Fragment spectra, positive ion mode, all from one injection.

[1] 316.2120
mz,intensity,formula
81.070,7,C6H9+
99.045,22,C5H7O2+
102.092,11,C5H12NO+
105.035,13,C7H5O+
115.038,25,C5H7O3+
123.114,19,
144.070,7,
149.060,19,C9H9O2+ (C7H21NO3 lost)
159.066,56,C7H11O4+ (C9H19NO lost)
176.092,43,C7H14NO4+ (C9H16O lost)
177.097,6,
216.123,100,C10H18NO4+ (C6H12O lost)
217.126,9,
316.211,33,C16H30NO5+ precursor
Interpretation: [M+H]+ of C16H29NO5; best candidate, uncertain: COC(=O)CCC(=O)OCCN1C(C)(C)CC(O)CC1(C)C. Estimated probability 0.53. tR 1.5 min.
Candidates for C16H29NO5 [M+H]+, with the chance of each: COC(=O)CCC(=O)OCCN1C(C)(C)CC(O)CC1(C)C, p=0.53 | C=C(CC(=O)OC)OOCCN1C(C)(C)CC(O)CC1(C)C, p=0.06 | COC(=O)CCC(=O)OCCN1C(C)(C)CCC(O)C1(C)C, p=0.03 | none of these, p=0.38

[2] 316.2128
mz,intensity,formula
85.064,3,
99.045,12,C5H7O2+
102.092,16,C5H12NO+
105.032,3,
115.040,20,
116.042,3,
123.115,5,C9H15+ (C7H15NO5 lost)
144.067,5,
149.062,14,
159.065,39,C7H11O4+ (C9H19NO lost)
176.091,21,C7H14NO4+ (C9H16O lost)
216.123,100,C10H18NO4+ (C6H12O lost)
217.127,4,
316.214,29,C16H30NO5+ precursor
Interpretation: [M+H]+ of C16H29NO5; best candidate, uncertain: COC(=O)CCC(=O)OCCN1C(C)(C)CC(O)CC1(C)C. Estimated probability 0.54. tR 1.5 min.
Candidates for C16H29NO5 [M+H]+, with the chance of each: COC(=O)CCC(=O)OCCN1C(C)(C)CC(O)CC1(C)C, p=0.54 | C=C(CC(=O)OC)OOCCN1C(C)(C)CC(O)CC1(C)C, p=0.06 | COC(=O)CCC(=O)OCCN1C(C)(C)CCC(O)C1(C)C, p=0.03 | none of these, p=0.37

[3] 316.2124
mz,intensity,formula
99.044,21,C5H7O2+
102.091,18,C5H12NO+
105.032,14,C7H5O+
115.039,10,C5H7O3+
123.116,10,C9H15+ (C7H15NO5 lost)
128.107,8,C7H14NO+ (C9H16O4 lost)
130.062,6,
149.060,27,C9H9O2+ (C7H21NO3 lost)
159.065,37,C7H11O4+ (C9H19NO lost)
160.074,6,
176.092,19,C7H14NO4+ (C9H16O lost)
216.123,100,C10H18NO4+ (C6H12O lost)
217.121,9,C14H17O2+ (C2H13NO3 lost)
316.213,21,C16H30NO5+ precursor
Interpretation: [M+H]+ of C16H29NO5; best candidate, uncertain: COC(=O)CCC(=O)OCCN1C(C)(C)CC(O)CC1(C)C. Estimated probability 0.52. tR 1.6 min.
Candidates for C16H29NO5 [M+H]+, with the chance of each: COC(=O)CCC(=O)OCCN1C(C)(C)CC(O)CC1(C)C, p=0.52 | C=C(CC(=O)OC)OOCCN1C(C)(C)CC(O)CC1(C)C, p=0.06 | COC(=O)CCC(=O)OCCN1C(C)(C)CCC(O)C1(C)C, p=0.03 | none of these, p=0.39

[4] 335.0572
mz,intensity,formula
118.065,90,C8H8N+
130.065,100,C9H8N+
143.072,33,
145.077,28,
177.102,32,C10H13N2O+ (C3H4Cl2O3 lost)
178.042,55,C10H9ClN+ (C3H8ClNO4 lost)
245.026,48,C10H11Cl2N2O+ (C3H6O3 lost)
247.021,26,
257.024,73,C11H11Cl2N2O+ (C2H6O3 lost)
259.022,41,C7H13Cl2N2O4+ (C6H4 lost)
287.035,63,C12H13Cl2N2O2+ (CH4O2 lost)
289.033,26,
299.035,52,C13H13Cl2N2O2+ (2 H2O lost)
301.034,44,
Interpretation: Tentatively CC(=O)Nc1ccc(C(O)C(CO)NC(=O)C(Cl)Cl)cc1 or a related isomer (C13H16Cl2N2O4, [M+H]+). Likely class: Benzene and substituted derivatives. Estimated probability 0.51. tR 2.0 min.
Candidates for C13H16Cl2N2O4 [M+H]+, with the chance of each: CC(=O)Nc1ccc(C(O)C(CO)NC(=O)C(Cl)Cl)cc1, p=0.35 | none of these, p=0.65

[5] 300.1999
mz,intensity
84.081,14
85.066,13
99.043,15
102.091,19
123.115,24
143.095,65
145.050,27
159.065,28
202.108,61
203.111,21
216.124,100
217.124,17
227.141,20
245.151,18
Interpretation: Fragments with one fitting formula: 85.066 C5H9O+, 84.081 C5H10N+. No formula scored well. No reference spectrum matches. tR 2.6 min.

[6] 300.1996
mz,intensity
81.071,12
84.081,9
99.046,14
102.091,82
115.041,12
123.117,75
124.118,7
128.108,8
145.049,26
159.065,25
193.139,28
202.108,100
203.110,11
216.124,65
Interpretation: Probably not a sample metabolite as such: magnesium adduct ion, MgC12H31NO4Na+. Estimated probability 0.56. tR 2.6 min.

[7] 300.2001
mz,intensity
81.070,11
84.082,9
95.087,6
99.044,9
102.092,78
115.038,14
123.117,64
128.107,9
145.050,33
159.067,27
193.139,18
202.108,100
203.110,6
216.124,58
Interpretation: Probably not a sample metabolite as such: magnesium adduct ion, MgC12H31NO4Na+. Estimated probability 0.56. tR 2.7 min.

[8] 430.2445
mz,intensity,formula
81.070,4,
84.081,2,
102.092,3,
115.039,10,C5H7O3+ (*C(=O)CCC(=O)OC)
123.117,15,C9H15+
159.066,26,C7H11O4+ (*CCOC(=O)CCC(=O)OC)
176.091,4,
216.123,100,C10H18NO4+
217.126,10,
242.138,6,C12H20NO4+ (C9H16O4 lost)
430.245,9,C21H36NO8+ precursor
Interpretation: [M+H]+ of C21H35NO8, probably COC(=O)CCC(=O)OCCN1C(C)(C)CC(OC(=O)CCC(=O)OC)CC1(C)C. Likely class: Carboxylic acids and derivatives. Estimated probability 0.78. tR 2.9 min.
Candidates for C21H35NO8 [M+H]+, with the chance of each: COC(=O)CCC(=O)OCCN1C(C)(C)CC(OC(=O)CCC(=O)OC)CC1(C)C, p=0.78 | none of these, p=0.22

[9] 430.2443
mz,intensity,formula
81.071,2,
84.082,5,C5H10N+ tetrahydropyridinium (piperidine type)
99.044,8,C5H7O2+
102.092,7,C5H12NO+
115.039,11,C5H7O3+ (*C(=O)CCC(=O)OC)
123.117,19,C9H15+
124.121,3,
159.066,33,C7H11O4+ (*CCOC(=O)CCC(=O)OC)
160.069,3,
216.124,100,C10H18NO4+
217.127,9,
242.141,5,
298.203,3,
430.246,12,C21H36NO8+ precursor
Interpretation: [M+H]+ of C21H35NO8, probably COC(=O)CCC(=O)OCCN1C(C)(C)CC(OC(=O)CCC(=O)OC)CC1(C)C. Likely class: Carboxylic acids and derivatives. Estimated probability 0.78. tR 3.0 min.
Candidates for C21H35NO8 [M+H]+, with the chance of each: COC(=O)CCC(=O)OCCN1C(C)(C)CC(OC(=O)CCC(=O)OC)CC1(C)C, p=0.78 | none of these, p=0.22

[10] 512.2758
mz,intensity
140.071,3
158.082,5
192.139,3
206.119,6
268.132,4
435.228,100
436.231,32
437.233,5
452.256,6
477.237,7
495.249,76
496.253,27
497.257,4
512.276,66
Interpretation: Precursor loses NH3 to 495.249. Ranked ion formulas (unconfirmed): C30H40FNO3P+, score 0.14. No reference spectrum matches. tR 3.4 min.

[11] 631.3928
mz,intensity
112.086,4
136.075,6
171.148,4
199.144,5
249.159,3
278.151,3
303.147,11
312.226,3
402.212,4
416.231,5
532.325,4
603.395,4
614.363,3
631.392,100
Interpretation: Precursor loses NH3 to 614.363, CO to 603.395. No formula scored well. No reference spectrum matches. tR 3.5 min.

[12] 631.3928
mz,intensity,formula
112.086,3,C5H10N3+
136.076,6,C8H10NO+
185.165,7,C10H21N2O+
213.161,9,C11H21N2O2+
235.142,3,
303.147,11,
402.215,8,C20H28N5O4+
403.218,3,
515.298,4,C26H39N6O5+ (C5H12N2O lost)
532.323,4,C26H42N7O5+ (C5H9NO lost)
586.370,3,C30H48N7O5+ (CH3NO lost)
603.398,4,C30H51N8O5+ (CO lost)
614.366,4,C31H48N7O6+ (NH3 lost)
631.393,100,C31H51N8O6+ precursor
Interpretation: Ion formula probably C31H51N8O6+. Estimated probability 0.58. tR 3.5 min.
Candidates for C31H50N8O6 [M+H]+, with the chance of each: CC(C)CC1NC(=O)C(C(C)C)NC(=O)C(CCCNC(=N)N)NC(=O)C(Cc2ccc(O)cc2)NC(=O)C(C(C)C)NC1=O, p=0.21 | CC(C)CC1NC(=O)C(C(C)C)NC(=O)C(Cc2ccc(O)cc2)NC(=O)C(CCCN=C(N)N)NC(=O)C(C(C)C)NC1=O, p=0.08 | none of these, p=0.71

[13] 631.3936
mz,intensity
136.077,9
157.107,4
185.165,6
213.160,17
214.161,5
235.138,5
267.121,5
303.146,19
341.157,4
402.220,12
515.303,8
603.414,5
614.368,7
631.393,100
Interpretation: Precursor loses NH3 to 614.368. Fragments with one fitting formula: 136.077 C8H10NO+. Often a marker: 136.077 (tyrosine immonium); isomers are possible. No formula scored well. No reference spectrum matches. tR 3.5 min.

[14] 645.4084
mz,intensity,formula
112.087,3,C5H10N3+
136.076,7,C8H10NO+
199.181,4,C11H23N2O+
213.160,7,C11H21N2O2+
227.176,4,C12H23N2O2+
249.160,4,C14H21N2O2+
303.146,12,
402.215,4,C20H28N5O4+
416.230,6,C21H30N5O4+
529.313,3,C27H41N6O5+ (C5H12N2O lost)
546.339,4,C27H44N7O5+ (C5H9NO lost)
617.413,5,C31H53N8O5+ (CO lost)
628.382,3,C32H50N7O6+ (NH3 lost)
645.409,100,C32H53N8O6+ precursor
Interpretation: Ion formula probably C32H53N8O6+. Estimated probability 0.58. tR 3.7 min.
Candidates for C32H52N8O6 [M+H]+, with the chance of each: Plactin B, CC(C)CC1N=C(O)C(CC(C)C)N=C(O)C(C(C)C)N=C(O)C(CCCNC(=N)N)N=C(O)C(Cc2ccc(O)cc2)N=C1O, p=0.20 | Plastin A, CCC(C)C1NC(=O)C(CC(C)C)NC(=O)C(C(C)C)NC(=O)C(CCCN=C(N)N)NC(=O)C(Cc2ccc(O)cc2)NC1=O, p=0.08 | none of these, p=0.72

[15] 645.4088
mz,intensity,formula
123.040,5,
137.059,9,
209.080,5,
213.158,7,
223.092,7,
239.150,6,
271.116,6,
281.134,5,C11H17N6O3+
287.156,6,
303.148,8,C20H19N2O+
327.135,5,
341.164,5,C23H21N2O+
416.229,8,C21H30N5O4+
645.408,100,C32H53N8O6+ precursor
Interpretation: Ion formula probably C32H53N8O6+. Estimated probability 0.58. tR 3.7 min.
Candidates for C32H52N8O6 [M+H]+, with the chance of each: Plactin B, CC(C)CC1N=C(O)C(CC(C)C)N=C(O)C(C(C)C)N=C(O)C(CCCNC(=N)N)N=C(O)C(Cc2ccc(O)cc2)N=C1O, p=0.31 | none of these, p=0.69

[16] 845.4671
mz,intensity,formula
142.087,3,C7H12NO2+
156.101,2,C8H14NO2+
281.159,4,
295.177,2,
298.188,2,
344.196,2,
366.250,3,
394.246,6,
483.274,2,
641.379,4,
642.380,1,
659.387,8,
660.392,3,
845.467,100,C43H61N10O8+ precursor
Interpretation: C43H61N10O8+; most likely C43H60N10O8 as [M+H]+. No structure assigned. Likely class: Carboxylic acids and derivatives. Estimated probability 0.80. tR 3.8 min.
Candidates for C43H60N10O8 [M+H]+, with the chance of each: Malpinin C, CC=C(NC(=O)C(Cc1ccccc1)NC(=O)C(CC(C)C)NC(=O)C(CCCN=C(N)N)NC(=O)C(NC(C)=O)C(C)C)C(=O)NC(Cc1c[nH]c2ccccc12)C(=O)O, p=0.38 | Malpinin B, CC=C(NC(=O)C(Cc1ccccc1)NC(=O)C(NC(=O)C(CCCNC(=N)N)NC(=O)C(CC(C)C)NC(C)=O)C(C)C)C(=O)NC(Cc1c[nH]c2ccccc12)C(=O)O, p=0.11 | none of these, p=0.51

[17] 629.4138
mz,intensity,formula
120.081,4,C8H10N+
185.165,5,C10H21N2O+
199.183,4,
213.159,4,C11H21N2O2+
233.165,4,C14H21N2O+
261.164,3,C20H21+
287.150,13,C15H19N4O2+
386.221,4,
400.236,6,C21H30N5O3+
465.317,3,C23H41N6O4+ (C9H12N2O lost)
513.319,4,C27H41N6O4+ (C5H12N2O lost)
530.346,5,
601.420,6,C31H53N8O4+ (CO lost)
629.415,100,C32H53N8O5+ precursor
Interpretation: Tentatively Plactin C, CCC(C)C1NC(=O)C(CC(C)C)NC(=O)C(C(C)C)NC(=O)C(CCCNC(=N)N)NC(=O)C(Cc2ccccc2)NC1=O or a related isomer (C32H52N8O5, [M+H]+). Likely class: Carboxylic acids and derivatives. Estimated probability 0.52. tR 3.8 min.
Candidates for C32H52N8O5 [M+H]+, with the chance of each: Plactin C, CCC(C)C1NC(=O)C(CC(C)C)NC(=O)C(C(C)C)NC(=O)C(CCCNC(=N)N)NC(=O)C(Cc2ccccc2)NC1=O, p=0.32 | none of these, p=0.68

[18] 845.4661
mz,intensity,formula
123.043,8,
137.055,16,
209.078,15,
223.093,13,
237.114,8,C14H13N4+
267.123,14,
283.120,11,
325.161,10,
369.188,8,
385.183,15,
413.173,12,
469.205,13,
473.245,8,
845.469,100,C43H61N10O8+ precursor
Interpretation: C43H61N10O8+; most likely C43H60N10O8 as [M+H]+. No structure assigned. This scan alone may not settle the call. Estimated probability 0.75. tR 3.8 min.
Candidates for C43H60N10O8 [M+H]+, with the chance of each: Malpinin C, CC=C(NC(=O)C(Cc1ccccc1)NC(=O)C(CC(C)C)NC(=O)C(CCCN=C(N)N)NC(=O)C(NC(C)=O)C(C)C)C(=O)NC(Cc1c[nH]c2ccccc12)C(=O)O, p=0.28 | Malpinin B, CC=C(NC(=O)C(Cc1ccccc1)NC(=O)C(NC(=O)C(CCCNC(=N)N)NC(=O)C(CC(C)C)NC(C)=O)C(C)C)C(=O)NC(Cc1c[nH]c2ccccc12)C(=O)O, p=0.08 | none of these, p=0.64

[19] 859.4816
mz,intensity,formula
156.102,6,C8H14NO2+
295.177,6,
312.203,3,
344.199,2,
380.265,2,
408.262,5,
483.271,2,
544.361,2,
629.416,2,
655.396,5,
656.395,2,
673.404,9,
674.407,3,
859.482,100,C44H63N10O8+ precursor
Interpretation: Tentatively Malpinin A, CC=C(NC(=O)C(Cc1ccccc1)NC(=O)C(CC(C)C)NC(=O)C(CCCNC(=N)N)NC(=O)C(CC(C)C)NC(C)=O)C(=O)NC(Cc1c[nH]c2ccccc12)C(=O)O or a related isomer (C44H62N10O8, [M+H]+). Likely class: Carboxylic acids and derivatives. Estimated probability 0.52. tR 3.8 min.
Candidates for C44H62N10O8 [M+H]+, with the chance of each: Malpinin A, CC=C(NC(=O)C(Cc1ccccc1)NC(=O)C(CC(C)C)NC(=O)C(CCCNC(=N)N)NC(=O)C(CC(C)C)NC(C)=O)C(=O)NC(Cc1c[nH]c2ccccc12)C(=O)O, p=0.43 | none of these, p=0.57

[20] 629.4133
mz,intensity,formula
112.087,3,C5H10N3+
120.081,5,C8H10N+
199.181,4,C11H23N2O+
211.156,4,
213.160,6,C11H21N2O2+
227.177,6,C17H23+
287.151,11,
386.219,5,C20H28N5O3+
400.235,7,C21H30N5O3+
513.319,4,C27H41N6O4+ (C5H12N2O lost)
530.344,4,C27H44N7O4+ (C5H9NO lost)
601.417,5,C31H53N8O4+ (CO lost)
612.386,4,C32H50N7O5+ (NH3 lost)
629.414,100,C32H53N8O5+ precursor
Interpretation: Tentatively Plactin C, CCC(C)C1NC(=O)C(CC(C)C)NC(=O)C(C(C)C)NC(=O)C(CCCNC(=N)N)NC(=O)C(Cc2ccccc2)NC1=O or a related isomer (C32H52N8O5, [M+H]+). Likely class: Carboxylic acids and derivatives. Estimated probability 0.52. tR 3.9 min.
Candidates for C32H52N8O5 [M+H]+, with the chance of each: Plactin C, CCC(C)C1NC(=O)C(CC(C)C)NC(=O)C(C(C)C)NC(=O)C(CCCNC(=N)N)NC(=O)C(Cc2ccccc2)NC1=O, p=0.32 | none of these, p=0.68

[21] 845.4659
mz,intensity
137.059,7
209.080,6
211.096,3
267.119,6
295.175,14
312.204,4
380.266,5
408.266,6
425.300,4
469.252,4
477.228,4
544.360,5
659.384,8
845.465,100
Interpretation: C43H61N10O8+; most likely C43H60N10O8 as [M+H]+. No structure assigned. This scan alone may not settle the call. Estimated probability 0.71. tR 3.9 min.
Candidates for C43H60N10O8 [M+H]+, with the chance of each: Malpinin C, CC=C(NC(=O)C(Cc1ccccc1)NC(=O)C(CC(C)C)NC(=O)C(CCCN=C(N)N)NC(=O)C(NC(C)=O)C(C)C)C(=O)NC(Cc1c[nH]c2ccccc12)C(=O)O, p=0.28 | Malpinin B, CC=C(NC(=O)C(Cc1ccccc1)NC(=O)C(NC(=O)C(CCCNC(=N)N)NC(=O)C(CC(C)C)NC(C)=O)C(C)C)C(=O)NC(Cc1c[nH]c2ccccc12)C(=O)O, p=0.08 | none of these, p=0.64

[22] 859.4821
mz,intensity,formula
123.042,11,
137.057,5,
195.099,8,C7H11N6O+
197.080,12,C10H13O4+
223.094,6,C8H11N6O2+
255.120,8,
295.176,7,
408.265,6,
443.233,6,
461.243,5,
499.253,6,
655.386,9,
673.405,6,
859.479,100,C44H63N10O8+ precursor
Interpretation: Tentatively Malpinin A, CC=C(NC(=O)C(Cc1ccccc1)NC(=O)C(CC(C)C)NC(=O)C(CCCNC(=N)N)NC(=O)C(CC(C)C)NC(C)=O)C(=O)NC(Cc1c[nH]c2ccccc12)C(=O)O or a related isomer (C44H62N10O8, [M+H]+). Likely class: Carboxylic acids and derivatives. This scan alone may not settle the call. Estimated probability 0.52. tR 3.9 min.
Candidates for C44H62N10O8 [M+H]+, with the chance of each: Malpinin A, CC=C(NC(=O)C(Cc1ccccc1)NC(=O)C(CC(C)C)NC(=O)C(CCCNC(=N)N)NC(=O)C(CC(C)C)NC(C)=O)C(=O)NC(Cc1c[nH]c2ccccc12)C(=O)O, p=0.35 | none of these, p=0.65

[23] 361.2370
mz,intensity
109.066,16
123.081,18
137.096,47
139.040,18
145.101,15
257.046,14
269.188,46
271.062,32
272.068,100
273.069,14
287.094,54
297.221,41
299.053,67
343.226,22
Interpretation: Ion formula probably C22H33O4+. Some main peaks are unassigned, so the spectrum may be mixed. tR 4.0 min.

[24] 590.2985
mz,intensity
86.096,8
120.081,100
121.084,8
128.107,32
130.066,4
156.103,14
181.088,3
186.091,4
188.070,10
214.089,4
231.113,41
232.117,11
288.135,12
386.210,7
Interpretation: Fragments with one fitting formula: 156.103 C8H14NO2+, 120.081 C8H10N+, 86.096 C5H12N+. Often a marker: 120.081 (phenylalanine immonium); isomers are possible. No formula scored well. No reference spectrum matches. tR 4.1 min.

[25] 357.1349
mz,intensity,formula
97.065,8,C6H9O+
109.100,5,C8H13+
121.063,5,
123.080,5,C8H11O+
133.101,4,C10H13+
297.143,5,
299.057,4,
301.072,18,C16H13O6+ (C4H8 lost)
313.071,14,C17H13O6+ (C3H8 lost)
315.162,8,
327.088,85,C18H15O6+ (C2H6 lost)
328.090,19,
342.110,13,
357.134,100,C20H21O6+ precursor
Interpretation: C20H21O6+; most likely C20H20O6 as [M+H]+. No structure assigned. Estimated probability 0.82. tR 5.2 min.

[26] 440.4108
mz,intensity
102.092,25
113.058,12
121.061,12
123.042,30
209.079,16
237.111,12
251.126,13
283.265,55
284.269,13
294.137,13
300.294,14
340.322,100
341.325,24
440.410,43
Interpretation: Ion formula probably C27H54NO3+. This scan alone may not settle the call. tR 5.3 min.

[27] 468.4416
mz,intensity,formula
123.039,12,
123.080,8,C8H11O+
125.065,8,
181.085,11,
193.084,10,
195.101,11,
199.018,8,
209.080,17,
311.293,42,C20H39O2+ (C9H19NO lost)
312.302,8,
328.320,20,C20H42NO2+ (C9H16O lost)
368.354,100,C23H46NO2+ (C6H12O lost)
369.358,9,
468.444,33,C29H58NO3+ precursor
Interpretation: Ion formula probably C29H58NO3+. Estimated probability 0.83. tR 5.6 min.

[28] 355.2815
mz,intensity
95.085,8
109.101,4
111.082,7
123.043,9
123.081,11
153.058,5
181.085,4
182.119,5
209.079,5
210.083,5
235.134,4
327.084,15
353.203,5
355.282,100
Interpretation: Ion formula C21H39O4+; adduct and structure open. This scan alone may not settle the call. tR 5.7 min.

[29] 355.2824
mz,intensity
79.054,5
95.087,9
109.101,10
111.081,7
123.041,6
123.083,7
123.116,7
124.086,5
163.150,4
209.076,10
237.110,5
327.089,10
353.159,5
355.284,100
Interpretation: Ion formula C21H39O4+; adduct and structure open. This scan alone may not settle the call. tR 5.7 min.

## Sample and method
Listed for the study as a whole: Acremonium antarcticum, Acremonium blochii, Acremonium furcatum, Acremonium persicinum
Mass spectrometer: impact HD
Preparation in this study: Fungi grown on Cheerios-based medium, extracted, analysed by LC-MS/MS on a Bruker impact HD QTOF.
Medium: Cheerios-based medium
Method: LC-MS/MS, Bruker impact HD
Title: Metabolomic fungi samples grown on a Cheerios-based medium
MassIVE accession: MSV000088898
